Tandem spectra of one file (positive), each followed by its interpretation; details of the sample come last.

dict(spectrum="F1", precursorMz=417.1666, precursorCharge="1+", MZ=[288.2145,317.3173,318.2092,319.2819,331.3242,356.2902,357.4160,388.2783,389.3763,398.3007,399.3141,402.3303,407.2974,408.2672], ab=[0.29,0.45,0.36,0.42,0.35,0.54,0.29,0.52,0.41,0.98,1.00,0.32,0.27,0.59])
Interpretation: Ion formula probably C21H30KO6+. This ion alone may not settle the call. Much of the strong signal is not assigned to this ion. It comes off at 87.5 min. CE 35.

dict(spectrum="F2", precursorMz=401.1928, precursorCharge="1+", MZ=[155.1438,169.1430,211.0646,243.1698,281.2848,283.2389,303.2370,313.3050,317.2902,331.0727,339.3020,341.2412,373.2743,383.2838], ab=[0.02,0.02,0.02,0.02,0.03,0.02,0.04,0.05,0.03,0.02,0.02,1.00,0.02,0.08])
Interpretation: Ion formula probably C21H30NaO6+. This ion alone may not settle the call. Much of the strong signal is not assigned to this ion. It comes off at 87.6 min. CE 35.

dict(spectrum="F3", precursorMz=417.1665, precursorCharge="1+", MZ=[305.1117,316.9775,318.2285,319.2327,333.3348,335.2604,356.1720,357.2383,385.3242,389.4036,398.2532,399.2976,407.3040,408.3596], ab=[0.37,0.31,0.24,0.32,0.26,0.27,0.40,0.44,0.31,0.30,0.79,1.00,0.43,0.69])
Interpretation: Ion formula probably C21H30KO6+. This ion alone may not settle the call. Much of the strong signal is not assigned to this ion. It comes off at 87.6 min. CE 35.

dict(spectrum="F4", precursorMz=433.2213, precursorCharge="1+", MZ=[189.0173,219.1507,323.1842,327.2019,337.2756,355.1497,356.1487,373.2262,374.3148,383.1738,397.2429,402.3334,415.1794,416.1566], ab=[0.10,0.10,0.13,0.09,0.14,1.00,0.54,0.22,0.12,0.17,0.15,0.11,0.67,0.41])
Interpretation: Ion formula probably C24H33O7+. Much of the strong signal is not assigned to this ion. It comes off at 87.7 min. CE 35.

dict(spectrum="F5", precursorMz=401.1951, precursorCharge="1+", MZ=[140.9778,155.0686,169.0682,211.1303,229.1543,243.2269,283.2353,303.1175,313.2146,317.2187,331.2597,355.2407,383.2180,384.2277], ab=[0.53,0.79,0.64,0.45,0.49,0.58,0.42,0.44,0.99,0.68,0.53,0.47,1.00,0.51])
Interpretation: Unknown. It comes off at 87.8 min. CE 35.

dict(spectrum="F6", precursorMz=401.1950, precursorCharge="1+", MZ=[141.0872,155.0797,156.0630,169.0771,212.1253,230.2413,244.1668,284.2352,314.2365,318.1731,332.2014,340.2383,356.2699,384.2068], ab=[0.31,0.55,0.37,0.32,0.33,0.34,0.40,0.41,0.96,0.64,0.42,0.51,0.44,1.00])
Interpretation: Not annotated. It comes off at 88.1 min. CE 35.

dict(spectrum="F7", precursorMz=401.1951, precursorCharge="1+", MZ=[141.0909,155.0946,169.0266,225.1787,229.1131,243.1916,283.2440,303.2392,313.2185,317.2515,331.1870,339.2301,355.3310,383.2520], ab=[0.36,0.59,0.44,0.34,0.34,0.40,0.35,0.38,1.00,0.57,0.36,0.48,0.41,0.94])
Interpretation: Small ions: 141.0909 C8H13O2+. It comes off at 88.2 min. CE 35.

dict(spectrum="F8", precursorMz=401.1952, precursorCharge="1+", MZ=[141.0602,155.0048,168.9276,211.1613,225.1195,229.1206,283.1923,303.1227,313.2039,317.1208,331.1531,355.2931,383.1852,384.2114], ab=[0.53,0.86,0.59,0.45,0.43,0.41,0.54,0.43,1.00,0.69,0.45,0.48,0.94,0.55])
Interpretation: Precursor loses H2O to 383.1852. It comes off at 88.4 min. CE 35.

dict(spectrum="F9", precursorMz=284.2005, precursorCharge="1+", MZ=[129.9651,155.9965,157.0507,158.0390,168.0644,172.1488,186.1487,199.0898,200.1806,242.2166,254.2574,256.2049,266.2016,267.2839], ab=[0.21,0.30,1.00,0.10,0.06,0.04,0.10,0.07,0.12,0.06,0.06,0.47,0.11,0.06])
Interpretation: Ion formula probably C19H26NO+. A better scan would help confirm this. It comes off at 88.5 min. CE 35.

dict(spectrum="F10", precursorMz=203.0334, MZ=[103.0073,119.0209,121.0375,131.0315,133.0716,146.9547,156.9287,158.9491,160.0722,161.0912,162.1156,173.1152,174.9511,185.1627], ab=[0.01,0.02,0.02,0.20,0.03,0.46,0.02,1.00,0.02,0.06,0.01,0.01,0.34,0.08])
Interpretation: Likely inorganic or metal-containing ion. Confidence 0.80. It comes off at 88.5 min. CE 35.

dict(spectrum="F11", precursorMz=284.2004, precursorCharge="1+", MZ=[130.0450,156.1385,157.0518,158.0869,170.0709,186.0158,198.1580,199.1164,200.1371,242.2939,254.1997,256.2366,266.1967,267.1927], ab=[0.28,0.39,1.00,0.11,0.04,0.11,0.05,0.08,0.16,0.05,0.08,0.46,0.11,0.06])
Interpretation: Ion formula probably C19H26NO+. A better scan would help confirm this. Confidence 0.83. It comes off at 88.5 min. CE 35.
Assigned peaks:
156.1385: C9H18NO+ loss of C10H8
157.0518: C10H7NO+•

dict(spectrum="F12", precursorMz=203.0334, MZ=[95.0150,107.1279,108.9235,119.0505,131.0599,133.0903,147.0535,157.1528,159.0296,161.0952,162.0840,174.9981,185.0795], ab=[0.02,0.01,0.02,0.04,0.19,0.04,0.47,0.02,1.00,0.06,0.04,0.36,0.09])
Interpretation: Likely inorganic or metal-containing ion. A better scan would help confirm this. Confidence 0.78. It comes off at 88.6 min. CE 35.

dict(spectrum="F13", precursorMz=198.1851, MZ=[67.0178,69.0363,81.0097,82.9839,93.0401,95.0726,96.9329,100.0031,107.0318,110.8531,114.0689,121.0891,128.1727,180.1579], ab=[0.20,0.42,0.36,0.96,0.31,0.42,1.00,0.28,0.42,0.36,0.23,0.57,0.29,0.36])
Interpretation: Ion formula probably C12H24NO+. Much of the strong signal is not assigned to this ion. It comes off at 88.6 min. CE 35.

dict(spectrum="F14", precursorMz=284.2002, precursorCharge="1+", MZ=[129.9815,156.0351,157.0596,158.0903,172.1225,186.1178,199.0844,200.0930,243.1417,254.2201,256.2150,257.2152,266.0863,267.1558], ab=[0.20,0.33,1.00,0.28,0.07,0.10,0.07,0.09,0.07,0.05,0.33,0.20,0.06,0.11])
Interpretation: Ion formula probably C19H26NO+. A better scan would help confirm this. Much of the strong signal is not assigned to this ion. It comes off at 88.7 min. CE 35.

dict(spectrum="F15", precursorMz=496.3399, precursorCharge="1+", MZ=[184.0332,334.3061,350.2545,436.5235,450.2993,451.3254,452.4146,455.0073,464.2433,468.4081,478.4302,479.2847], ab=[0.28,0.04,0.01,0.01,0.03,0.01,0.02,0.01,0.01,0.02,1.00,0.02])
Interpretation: Ion formula probably C24H51NO7P+. A better scan would help confirm this. Much of the strong signal is not assigned to this ion. It comes off at 88.9 min. CE 35.

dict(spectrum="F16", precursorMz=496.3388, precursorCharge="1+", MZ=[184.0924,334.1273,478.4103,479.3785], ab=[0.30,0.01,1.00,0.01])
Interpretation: Ion formula probably C24H51NO7P+. A better scan would help confirm this. Much of the strong signal is not assigned to this ion. It comes off at 88.9 min. CE 35.

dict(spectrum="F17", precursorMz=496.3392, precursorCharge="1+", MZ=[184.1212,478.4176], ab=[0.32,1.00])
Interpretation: Ion formula probably C24H51NO7P+. A better scan would help confirm this. Much of the strong signal is not assigned to this ion. It comes off at 88.9 min. CE 35.

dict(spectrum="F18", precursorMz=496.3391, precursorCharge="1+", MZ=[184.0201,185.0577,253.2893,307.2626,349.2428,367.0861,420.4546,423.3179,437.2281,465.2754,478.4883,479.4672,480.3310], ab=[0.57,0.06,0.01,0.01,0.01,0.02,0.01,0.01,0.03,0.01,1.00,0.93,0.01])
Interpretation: Ion formula probably C24H51NO7P+. A better scan would help confirm this. Much of the strong signal is not assigned to this ion. It comes off at 89.0 min. CE 35.

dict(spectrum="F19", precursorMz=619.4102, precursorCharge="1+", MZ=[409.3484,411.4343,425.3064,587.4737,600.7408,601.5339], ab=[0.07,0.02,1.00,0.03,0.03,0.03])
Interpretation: Ranked ion formulas (unconfirmed): C38H55N2O5+ 0.38. It comes off at 89.0 min. CE 35.

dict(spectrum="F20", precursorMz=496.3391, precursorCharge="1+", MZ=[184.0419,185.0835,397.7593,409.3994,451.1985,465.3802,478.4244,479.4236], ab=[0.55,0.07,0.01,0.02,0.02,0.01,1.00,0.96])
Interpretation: Ion formula probably C24H51NO7P+. A better scan would help confirm this. Much of the strong signal is not assigned to this ion. It comes off at 89.0 min. CE 35.

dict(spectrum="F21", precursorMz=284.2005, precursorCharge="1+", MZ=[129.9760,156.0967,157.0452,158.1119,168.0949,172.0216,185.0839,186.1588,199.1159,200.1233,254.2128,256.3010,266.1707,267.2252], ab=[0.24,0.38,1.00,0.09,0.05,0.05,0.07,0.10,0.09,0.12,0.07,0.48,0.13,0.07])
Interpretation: Ion formula probably C19H26NO+. A better scan would help confirm this. Much of the strong signal is not assigned to this ion. It comes off at 89.1 min. CE 35.

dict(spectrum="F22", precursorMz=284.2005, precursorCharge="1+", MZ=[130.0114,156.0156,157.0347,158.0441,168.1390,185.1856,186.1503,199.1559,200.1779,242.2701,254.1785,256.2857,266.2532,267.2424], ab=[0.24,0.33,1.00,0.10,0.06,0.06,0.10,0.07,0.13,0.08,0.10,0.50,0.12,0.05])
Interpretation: Ion formula probably C19H26NO+. A better scan would help confirm this. Much of the strong signal is not assigned to this ion. It comes off at 89.1 min. CE 35.

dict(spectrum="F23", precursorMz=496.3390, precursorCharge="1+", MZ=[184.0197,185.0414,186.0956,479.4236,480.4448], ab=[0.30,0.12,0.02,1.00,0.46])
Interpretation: Ion formula probably C24H51NO7P+. A better scan would help confirm this. Much of the strong signal is not assigned to this ion. It comes off at 89.1 min. CE 35.

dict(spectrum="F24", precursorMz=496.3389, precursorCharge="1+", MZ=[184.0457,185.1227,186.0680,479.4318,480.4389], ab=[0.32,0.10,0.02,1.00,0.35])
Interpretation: Ion formula probably C24H51NO7P+. A better scan would help confirm this. Much of the strong signal is not assigned to this ion. It comes off at 89.2 min. CE 35.

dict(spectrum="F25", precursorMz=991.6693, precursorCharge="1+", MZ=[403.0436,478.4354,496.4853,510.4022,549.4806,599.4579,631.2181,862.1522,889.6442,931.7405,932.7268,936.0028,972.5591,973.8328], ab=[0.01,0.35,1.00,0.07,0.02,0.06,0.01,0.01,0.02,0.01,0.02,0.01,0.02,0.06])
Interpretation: Ion formula probably C48H101N2O14P2+. This ion alone may not settle the call. Confidence 0.56. It comes off at 89.2 min. CE 35.
Assigned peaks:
599.4579: C31H69O6P2+

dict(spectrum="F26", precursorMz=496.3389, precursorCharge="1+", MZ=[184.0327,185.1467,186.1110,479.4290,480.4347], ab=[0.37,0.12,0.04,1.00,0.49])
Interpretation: Ion formula probably C24H51NO7P+. A better scan would help confirm this. Much of the strong signal is not assigned to this ion. It comes off at 89.2 min. CE 35.

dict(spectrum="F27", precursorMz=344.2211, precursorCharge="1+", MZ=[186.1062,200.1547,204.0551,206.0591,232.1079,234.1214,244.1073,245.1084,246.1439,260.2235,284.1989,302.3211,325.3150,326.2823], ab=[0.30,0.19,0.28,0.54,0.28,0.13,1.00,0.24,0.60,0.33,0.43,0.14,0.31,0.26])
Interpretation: Ion formula probably C21H30NO3+. A better scan would help confirm this. Much of the strong signal is not assigned to this ion. It comes off at 89.2 min. CE 35.

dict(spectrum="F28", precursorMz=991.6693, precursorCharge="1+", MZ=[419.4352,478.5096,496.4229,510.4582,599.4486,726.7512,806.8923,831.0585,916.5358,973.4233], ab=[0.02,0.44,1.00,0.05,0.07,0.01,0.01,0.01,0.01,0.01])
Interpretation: Tentatively the lipid LPC 16:0 (C24H50NO7P, [2M+H]+). This ion alone may not settle the call. Confidence 0.51. It comes off at 89.2 min. CE 35.
Assigned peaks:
599.4486: C29H63N2O10+

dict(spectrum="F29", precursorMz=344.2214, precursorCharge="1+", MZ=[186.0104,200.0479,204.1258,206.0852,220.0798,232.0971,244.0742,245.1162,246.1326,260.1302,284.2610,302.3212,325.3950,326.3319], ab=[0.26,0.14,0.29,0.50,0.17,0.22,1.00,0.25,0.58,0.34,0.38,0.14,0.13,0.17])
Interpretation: Ion formula probably C21H30NO3+. A better scan would help confirm this. Much of the strong signal is not assigned to this ion. It comes off at 89.2 min. CE 35.

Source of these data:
Listed for the study as a whole: Petroselinum crispum, blank sample
Instrument: LTQ-FT (Thermo Fisher Scientific)
Sample: cultivar: Paramount; organism: Petroselinum crispum; treatment: cultivation shelf grown
Project: LC-MS analysis of parsley
